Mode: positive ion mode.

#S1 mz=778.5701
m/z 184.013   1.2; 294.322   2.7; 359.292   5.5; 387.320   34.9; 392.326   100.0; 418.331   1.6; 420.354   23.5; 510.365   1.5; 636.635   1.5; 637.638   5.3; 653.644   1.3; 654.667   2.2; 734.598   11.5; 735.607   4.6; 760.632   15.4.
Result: Best ion formula, uncertain: C45H81NO7P+. tR 59.6 min.
Peaks: m/z 392.326 C25H44O3+•

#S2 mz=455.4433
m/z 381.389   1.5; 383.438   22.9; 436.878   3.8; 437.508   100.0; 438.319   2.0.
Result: Best ion formula, uncertain: C29H59O3+. A better scan would help confirm this. Much of the strong signal is not assigned to this ion. tR 59.7 min.

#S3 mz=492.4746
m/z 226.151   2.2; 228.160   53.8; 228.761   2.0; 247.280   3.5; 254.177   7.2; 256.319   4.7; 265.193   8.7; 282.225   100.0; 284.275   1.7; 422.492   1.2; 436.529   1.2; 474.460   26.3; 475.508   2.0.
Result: The ion is C32H62NO2+. A better scan would help confirm this. Much of the strong signal is not assigned to this ion. tR 59.9 min.

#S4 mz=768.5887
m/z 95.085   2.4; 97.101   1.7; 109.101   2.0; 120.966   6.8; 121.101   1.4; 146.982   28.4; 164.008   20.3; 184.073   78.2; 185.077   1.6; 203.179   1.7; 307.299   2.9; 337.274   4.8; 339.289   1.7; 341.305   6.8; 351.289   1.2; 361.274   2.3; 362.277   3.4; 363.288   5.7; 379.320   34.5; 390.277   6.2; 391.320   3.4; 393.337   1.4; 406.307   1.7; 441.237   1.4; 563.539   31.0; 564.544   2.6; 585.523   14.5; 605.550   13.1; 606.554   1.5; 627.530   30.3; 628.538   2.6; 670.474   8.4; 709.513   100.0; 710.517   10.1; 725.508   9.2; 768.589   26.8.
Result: A weak lead: PC 36:2, C44H84NO8P, [M+H-H2O]+. A better scan would help confirm this. (p = 0.65). tR 60.0 min.
Peaks: m/z 184.073 C5H15NO4P+; m/z 337.274 C21H37O3+; m/z 341.305 C21H41O3+; m/z 363.288 C23H39O3+; m/z 379.320 C24H43O3+; m/z 563.539 C37H71O3+; m/z 585.523 C39H69O3+; m/z 605.550 C39H73O4+; m/z 709.513 C41H74O7P+; m/z 768.589 precursor

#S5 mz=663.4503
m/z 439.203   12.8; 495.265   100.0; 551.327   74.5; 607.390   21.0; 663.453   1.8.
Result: [M+H]+ of C42H63O4P; probably Tris(2,4-di-tert-butylphenyl)phosphate, CC(C)(C)c1ccc(OP(=O)(Oc2ccc(C(C)(C)C)cc2C(C)(C)C)Oc2ccc(C(C)(C)C)cc2C(C)(C)C)c(C(C)(C)C)c1 or a near isomer. (p = 0.75). tR 59.8 min.
Peaks: m/z 439.203 C26H32O4P+; m/z 495.265 C30H40O4P+; m/z 551.327 C34H48O4P+; m/z 607.390 C38H56O4P+; m/z 663.453 precursor
Structure candidates for C42H63O4P [M+H]+, most likely first: Tris(2,4-di-tert-butylphenyl)phosphate, CC(C)(C)c1ccc(OP(=O)(Oc2ccc(C(C)(C)C)cc2C(C)(C)C)Oc2ccc(C(C)(C)C)cc2C(C)(C)C)c(C(C)(C)C)c1, p=0.40; tris(3,5-ditert-butylphenyl) phosphate, CC(C)(C)c1cc(OP(=O)(Oc2cc(C(C)(C)C)cc(C(C)(C)C)c2)Oc2cc(C(C)(C)C)cc(C(C)(C)C)c2)cc(C(C)(C)C)c1, p=0.04; not listed, p=0.56

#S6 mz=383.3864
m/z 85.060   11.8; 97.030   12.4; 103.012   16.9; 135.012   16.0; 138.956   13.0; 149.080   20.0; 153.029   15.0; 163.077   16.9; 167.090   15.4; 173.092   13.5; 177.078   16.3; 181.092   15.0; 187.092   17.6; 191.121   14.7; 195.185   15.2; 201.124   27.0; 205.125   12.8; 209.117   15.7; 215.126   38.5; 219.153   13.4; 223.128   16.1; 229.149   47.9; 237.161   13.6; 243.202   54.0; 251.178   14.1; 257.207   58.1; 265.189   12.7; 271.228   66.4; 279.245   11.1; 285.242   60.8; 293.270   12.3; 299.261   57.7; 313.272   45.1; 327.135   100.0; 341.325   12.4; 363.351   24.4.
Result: Best ion formula, uncertain: C25H51O2+. Much of the strong signal is not assigned to this ion. tR 59.8 min.

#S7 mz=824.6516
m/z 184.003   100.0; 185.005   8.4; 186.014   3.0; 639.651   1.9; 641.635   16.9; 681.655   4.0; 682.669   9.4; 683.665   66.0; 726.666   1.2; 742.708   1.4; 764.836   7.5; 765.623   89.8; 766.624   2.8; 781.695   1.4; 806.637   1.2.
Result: Best ion formula, uncertain: C48H91NO7P+. A better scan would help confirm this. tR 59.9 min.

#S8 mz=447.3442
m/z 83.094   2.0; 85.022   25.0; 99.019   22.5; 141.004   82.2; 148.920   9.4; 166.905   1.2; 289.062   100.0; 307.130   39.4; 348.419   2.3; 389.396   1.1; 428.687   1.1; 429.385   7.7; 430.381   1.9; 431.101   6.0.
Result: Best ion formula, uncertain: C28H47O4+. A better scan would help confirm this. Much of the strong signal is not assigned to this ion. tR 59.6 min.

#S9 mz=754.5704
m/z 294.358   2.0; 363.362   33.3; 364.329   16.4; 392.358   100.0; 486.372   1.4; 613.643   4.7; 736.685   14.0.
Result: The ion is C43H81NO7P+. A better scan would help confirm this. tR 59.4 min.

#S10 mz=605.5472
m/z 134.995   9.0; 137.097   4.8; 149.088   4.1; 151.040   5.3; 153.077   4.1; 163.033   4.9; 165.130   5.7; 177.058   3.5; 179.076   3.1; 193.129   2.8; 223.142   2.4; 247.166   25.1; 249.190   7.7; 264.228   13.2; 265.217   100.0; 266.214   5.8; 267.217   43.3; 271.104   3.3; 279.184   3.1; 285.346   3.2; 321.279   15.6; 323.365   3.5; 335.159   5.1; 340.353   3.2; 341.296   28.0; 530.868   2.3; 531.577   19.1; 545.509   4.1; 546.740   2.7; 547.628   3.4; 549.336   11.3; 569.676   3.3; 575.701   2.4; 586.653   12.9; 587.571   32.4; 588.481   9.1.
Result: Best ion formula, uncertain: C39H73O4+. tR 59.9 min.

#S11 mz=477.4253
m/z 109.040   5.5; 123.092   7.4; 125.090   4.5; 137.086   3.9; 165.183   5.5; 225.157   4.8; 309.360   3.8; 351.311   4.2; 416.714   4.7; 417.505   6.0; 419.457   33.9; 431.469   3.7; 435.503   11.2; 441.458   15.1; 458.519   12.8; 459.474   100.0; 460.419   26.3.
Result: Best ion formula, uncertain: C29H58NaO3+. This ion alone may not settle the call. tR 59.8 min.

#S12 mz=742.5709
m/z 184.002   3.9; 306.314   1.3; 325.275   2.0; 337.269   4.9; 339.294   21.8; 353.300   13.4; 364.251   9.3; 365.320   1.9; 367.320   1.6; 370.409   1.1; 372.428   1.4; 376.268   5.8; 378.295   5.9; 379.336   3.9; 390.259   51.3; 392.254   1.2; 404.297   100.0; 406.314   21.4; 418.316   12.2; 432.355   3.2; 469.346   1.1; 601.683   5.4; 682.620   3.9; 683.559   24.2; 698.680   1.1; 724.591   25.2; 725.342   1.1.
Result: Best ion formula, uncertain: C42H81NO7P+. A better scan would help confirm this. tR 59.5 min.

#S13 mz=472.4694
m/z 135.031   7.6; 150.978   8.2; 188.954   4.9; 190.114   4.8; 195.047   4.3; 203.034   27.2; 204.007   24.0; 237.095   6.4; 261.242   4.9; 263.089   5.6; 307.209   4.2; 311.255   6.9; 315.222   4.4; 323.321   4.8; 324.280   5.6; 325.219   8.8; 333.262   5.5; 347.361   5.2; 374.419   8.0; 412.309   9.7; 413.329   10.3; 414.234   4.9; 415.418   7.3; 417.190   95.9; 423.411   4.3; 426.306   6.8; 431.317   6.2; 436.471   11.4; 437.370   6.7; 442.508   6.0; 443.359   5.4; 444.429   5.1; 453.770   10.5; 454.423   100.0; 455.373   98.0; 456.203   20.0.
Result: Best ion formula, uncertain: C29H62NO3+. A better scan would help confirm this. tR 59.8 min.

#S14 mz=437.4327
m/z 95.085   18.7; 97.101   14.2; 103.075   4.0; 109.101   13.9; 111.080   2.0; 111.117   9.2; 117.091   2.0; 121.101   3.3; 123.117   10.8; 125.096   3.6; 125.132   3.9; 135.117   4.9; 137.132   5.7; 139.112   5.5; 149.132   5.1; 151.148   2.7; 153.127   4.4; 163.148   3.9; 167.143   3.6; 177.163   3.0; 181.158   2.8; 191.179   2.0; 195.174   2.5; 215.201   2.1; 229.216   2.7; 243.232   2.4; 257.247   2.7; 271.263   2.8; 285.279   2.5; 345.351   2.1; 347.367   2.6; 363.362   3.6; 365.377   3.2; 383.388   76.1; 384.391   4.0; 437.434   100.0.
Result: Candidate ion formulas, none certain: C29H57O2+ (score 0.89, explains 96%). Under C29H57O2+: fragments: 383.388 C25H51O2+, 365.377 C25H49O+, 363.362 C25H47O+, 167.143 C11H19O+, 163.148 C12H19+, 153.127 C10H17O+, 149.132 C11H17+, 139.112 C9H15O+, 137.132 C10H17+, 135.117 C10H15+, 125.132 C9H17+, 125.096 C8H13O+, 123.117 C9H15+, 121.101 C9H13+, 111.117 C8H15+, 109.101 C8H13+, 103.075 C5H11O2+, 97.101 C7H13+, 95.085 C7H11+. tR 59.7 min.

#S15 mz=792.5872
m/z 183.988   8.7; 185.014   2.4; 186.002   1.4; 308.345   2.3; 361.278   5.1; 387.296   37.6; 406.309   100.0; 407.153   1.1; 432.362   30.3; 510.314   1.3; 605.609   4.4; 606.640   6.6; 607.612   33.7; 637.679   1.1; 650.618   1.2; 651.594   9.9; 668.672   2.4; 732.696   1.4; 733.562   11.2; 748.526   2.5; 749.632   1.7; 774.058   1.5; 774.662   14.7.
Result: A weak lead: PC 38:4, C46H84NO8P, [M+H-H2O]+. A better scan would help confirm this. (p = 0.66). tR 60.0 min.

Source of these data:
Organism: Homo sapiens
MS platform: LTQ Orbitrap Velos
Preparation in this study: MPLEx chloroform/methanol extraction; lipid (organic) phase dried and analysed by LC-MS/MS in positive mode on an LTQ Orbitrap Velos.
Run details: time: 18 hours; material: Calu-3 2B4 cells; method: lipidomics, positive mode; treatment: MERS-CoV delta16 mutant infection
Dataset: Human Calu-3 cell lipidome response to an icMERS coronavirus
